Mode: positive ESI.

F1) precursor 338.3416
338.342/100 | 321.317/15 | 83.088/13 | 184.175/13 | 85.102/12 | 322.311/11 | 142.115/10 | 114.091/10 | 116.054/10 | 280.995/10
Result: Tentative composition C22H44NO+. It comes off at 693 s.

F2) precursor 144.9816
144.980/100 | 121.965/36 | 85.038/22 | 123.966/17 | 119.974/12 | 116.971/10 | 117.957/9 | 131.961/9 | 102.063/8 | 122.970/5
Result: Reads as inorganic or metal-containing ion. Estimated probability 0.80. It comes off at 693 s.

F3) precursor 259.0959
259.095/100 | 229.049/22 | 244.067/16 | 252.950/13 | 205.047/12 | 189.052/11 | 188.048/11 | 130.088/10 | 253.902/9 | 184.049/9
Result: Tentative composition C15H15O4+. It comes off at 694 s.

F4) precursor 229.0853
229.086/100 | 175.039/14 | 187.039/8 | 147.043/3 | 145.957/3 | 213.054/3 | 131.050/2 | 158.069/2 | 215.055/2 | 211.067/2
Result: Ion C14H13O3+, likely [M+H]+ of C14H12O3; structure open. Class: Coumarins and derivatives. Estimated probability 0.78. It comes off at 696 s.
Assigned peaks: 147.043 = C9H7O2+ (C5H6O lost) | 175.039 = C10H7O3+ (C4H6 lost) | 187.039 = C11H7O3+ (C3H6 lost) | 213.054 = C13H9O3+ (CH4 lost) | 229.086 = C14H13O3+ precursor

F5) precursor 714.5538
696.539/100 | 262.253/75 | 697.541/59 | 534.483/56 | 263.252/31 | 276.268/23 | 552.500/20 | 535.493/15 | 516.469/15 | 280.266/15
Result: Likely the lipid HexCer 34:2;O3 (C40H75NO9, [M+H]+). Estimated probability 0.74. It comes off at 696 s.
Assigned peaks: 262.253 = C18H32N+ | 276.268 = C19H34N+ | 534.483 = C34H64NO3+ | 552.500 = C34H66NO4+ | 696.539 = C40H74NO8+ (H2O lost)

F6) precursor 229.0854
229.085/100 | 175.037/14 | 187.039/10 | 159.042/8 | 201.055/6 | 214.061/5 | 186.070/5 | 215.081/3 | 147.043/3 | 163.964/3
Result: Ion C14H13O3+, likely [M+H]+ of C14H12O3; structure open. Class: Coumarins and derivatives. Estimated probability 0.77. It comes off at 698 s.
Assigned peaks: 147.043 = C9H7O2+ (C5H6O lost) | 159.042 = C10H7O2+ (C4H6O lost) | 175.037 = C10H7O3+ (C4H6 lost) | 187.039 = C11H7O3+ (C3H6 lost) | 201.055 = C12H9O3+ (C2H4 lost) | 229.085 = C14H13O3+ precursor
Candidates, with the chance of each: Marmesin, CC(C)(O)C1Cc2cc3ccc(=O)oc3cc2O1 as [M+H-H2O]+, p=0.07 | 2-prop-1-en-2-yl-2,3-dihydrofuro[2,3-g]chromen-6-one, C=C(C)C1Cc2cc3oc(=O)ccc3cc2O1 as [M+H]+, p=0.03 | none of these, p=0.90

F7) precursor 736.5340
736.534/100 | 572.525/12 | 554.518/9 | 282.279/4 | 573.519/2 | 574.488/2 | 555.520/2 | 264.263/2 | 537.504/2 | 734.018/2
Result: Tentative composition C40H75NNaO9+. This scan alone may not settle the call. Estimated probability 0.71. It comes off at 698 s.
Assigned peaks: 282.279 = C18H36NO+ | 537.504 = C38H65O+ | 572.525 = C34H70NO5+ | 736.534 = C40H75NNaO9+ precursor

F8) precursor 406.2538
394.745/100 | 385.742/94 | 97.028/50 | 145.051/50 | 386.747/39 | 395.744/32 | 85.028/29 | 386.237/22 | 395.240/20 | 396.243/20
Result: By mass alone: 85.028 C4H5O2+. It comes off at 702 s.

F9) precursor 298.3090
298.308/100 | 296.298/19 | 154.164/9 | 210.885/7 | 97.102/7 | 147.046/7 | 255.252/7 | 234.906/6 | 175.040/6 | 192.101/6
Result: Tentative composition C19H40NO+. This scan alone may not settle the call. It comes off at 705 s.

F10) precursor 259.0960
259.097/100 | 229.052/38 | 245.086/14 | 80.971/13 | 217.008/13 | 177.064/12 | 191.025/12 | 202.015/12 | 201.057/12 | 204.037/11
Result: Tentative composition C15H15O4+. It comes off at 709 s.

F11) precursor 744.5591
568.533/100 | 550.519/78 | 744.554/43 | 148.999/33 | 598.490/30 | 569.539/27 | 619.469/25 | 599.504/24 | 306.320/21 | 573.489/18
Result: Tentative composition C41H78NO10+. It comes off at 712 s.

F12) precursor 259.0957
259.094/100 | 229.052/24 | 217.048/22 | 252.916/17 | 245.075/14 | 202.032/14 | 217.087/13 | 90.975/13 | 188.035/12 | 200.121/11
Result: Ion formula C15H15O4+; adduct and structure open. This scan alone may not settle the call. It comes off at 713 s.

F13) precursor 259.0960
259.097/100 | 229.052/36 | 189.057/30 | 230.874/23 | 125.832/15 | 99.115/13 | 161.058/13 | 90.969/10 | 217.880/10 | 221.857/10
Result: Tentative composition C15H15O4+. Much of the strong signal is not assigned to this ion. It comes off at 715 s.

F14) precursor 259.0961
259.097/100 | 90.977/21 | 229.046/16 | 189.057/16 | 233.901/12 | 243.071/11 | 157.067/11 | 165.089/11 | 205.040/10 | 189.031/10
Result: Ion formula C15H15O4+; adduct and structure open. This scan alone may not settle the call. It comes off at 716 s.

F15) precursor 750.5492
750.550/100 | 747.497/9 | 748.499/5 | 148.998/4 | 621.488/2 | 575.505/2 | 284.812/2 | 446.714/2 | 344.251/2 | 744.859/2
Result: Tentative composition C41H77NNaO9+. This ion alone may not settle the call. It comes off at 719 s.

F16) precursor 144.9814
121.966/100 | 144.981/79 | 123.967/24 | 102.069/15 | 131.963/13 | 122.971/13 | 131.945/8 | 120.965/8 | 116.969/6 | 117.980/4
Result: Reads as inorganic or metal-containing ion. Estimated probability 0.80. It comes off at 721 s.

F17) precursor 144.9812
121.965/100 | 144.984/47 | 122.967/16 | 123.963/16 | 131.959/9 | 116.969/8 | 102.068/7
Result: Reads as inorganic or metal-containing ion. Estimated probability 0.80. It comes off at 723 s.

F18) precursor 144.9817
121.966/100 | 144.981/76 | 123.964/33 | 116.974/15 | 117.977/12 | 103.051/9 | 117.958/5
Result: Reads as inorganic or metal-containing ion. Estimated probability 0.80. It comes off at 724 s.

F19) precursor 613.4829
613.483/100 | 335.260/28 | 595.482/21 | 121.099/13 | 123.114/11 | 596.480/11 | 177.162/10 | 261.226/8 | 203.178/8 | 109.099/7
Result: Tentative composition C39H65O5+. It comes off at 727 s.

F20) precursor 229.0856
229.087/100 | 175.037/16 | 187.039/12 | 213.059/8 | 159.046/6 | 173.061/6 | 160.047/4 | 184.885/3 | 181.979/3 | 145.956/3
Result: Ion formula C14H13O3+; adduct and structure open. It comes off at 728 s.

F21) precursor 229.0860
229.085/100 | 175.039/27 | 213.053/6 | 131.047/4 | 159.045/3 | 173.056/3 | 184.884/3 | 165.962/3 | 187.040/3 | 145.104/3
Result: Ion C14H13O3+, likely [M+H]+ of C14H12O3; structure open. This scan alone may not settle the call. Estimated probability 0.91. It comes off at 730 s.
Assigned peaks: 175.039 = C10H7O3+ (C4H6 lost) | 187.040 = C11H7O3+ (C3H6 lost) | 213.053 = C13H9O3+ (CH4 lost) | 229.085 = C14H13O3+ precursor
Candidates for C14H12O3 [M+H]+, with the chance of each: Seselin, CC1(C)C=Cc2c(ccc3ccc(=O)oc23)O1, p=0.17 | Xanthyletin, CC1(C)C=Cc2cc3ccc(=O)oc3cc2O1, p=0.10 | none of these, p=0.73

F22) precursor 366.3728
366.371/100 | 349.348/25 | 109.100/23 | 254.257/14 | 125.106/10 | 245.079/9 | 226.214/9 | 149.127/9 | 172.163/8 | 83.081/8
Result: Tentative composition C24H48NO+. It comes off at 734 s.

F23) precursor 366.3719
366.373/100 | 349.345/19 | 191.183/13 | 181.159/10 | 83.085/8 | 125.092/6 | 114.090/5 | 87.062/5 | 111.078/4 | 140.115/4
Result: A weak lead: FA 24:1 amide, C24H47NO, [M+H]+. It comes off at 736 s.

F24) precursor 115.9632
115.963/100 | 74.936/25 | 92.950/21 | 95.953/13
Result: Reads as inorganic or metal-containing ion. This scan alone may not settle the call. Estimated probability 0.78. It comes off at 737 s.

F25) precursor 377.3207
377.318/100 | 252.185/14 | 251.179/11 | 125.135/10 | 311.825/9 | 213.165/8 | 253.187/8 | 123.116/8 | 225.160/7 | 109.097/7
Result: Tentative composition C28H41+. This scan alone may not settle the call. It comes off at 738 s.

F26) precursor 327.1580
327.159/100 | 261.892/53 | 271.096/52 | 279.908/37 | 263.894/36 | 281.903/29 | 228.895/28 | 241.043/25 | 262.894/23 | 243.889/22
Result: Tentative composition C20H23O4+. This scan alone may not settle the call. Much of the strong signal is not assigned to this ion. It comes off at 741 s.

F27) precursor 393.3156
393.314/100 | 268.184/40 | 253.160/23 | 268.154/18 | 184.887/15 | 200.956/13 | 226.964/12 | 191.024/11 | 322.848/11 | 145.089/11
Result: Tentative composition C28H41O+. The call may need more than this one scan. It comes off at 741 s.

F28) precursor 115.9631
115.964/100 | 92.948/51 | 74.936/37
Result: Reads as inorganic or metal-containing ion. This scan alone may not settle the call. Estimated probability 0.78. It comes off at 742 s.

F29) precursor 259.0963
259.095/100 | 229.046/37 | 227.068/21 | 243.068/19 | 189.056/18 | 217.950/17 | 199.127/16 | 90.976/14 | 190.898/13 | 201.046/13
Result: Ion formula C15H15O4+; adduct and structure open. It comes off at 748 s.

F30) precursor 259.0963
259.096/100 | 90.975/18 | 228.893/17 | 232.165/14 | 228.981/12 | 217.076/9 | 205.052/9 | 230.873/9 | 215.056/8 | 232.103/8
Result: Ion formula C15H15O4+; adduct and structure open. This scan alone may not settle the call. It comes off at 749 s.

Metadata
Source: Citrus sinensis
Mass spectrometer: maXis 4G
Preparation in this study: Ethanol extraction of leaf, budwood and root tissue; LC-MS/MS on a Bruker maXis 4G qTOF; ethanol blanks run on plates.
Extract: ethanol
Setting: orchard grove
Health: Sick
Disease rating: 4.5
Strain: Ruby Red scion
Genotype: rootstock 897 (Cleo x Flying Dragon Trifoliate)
Material: Roots
Study: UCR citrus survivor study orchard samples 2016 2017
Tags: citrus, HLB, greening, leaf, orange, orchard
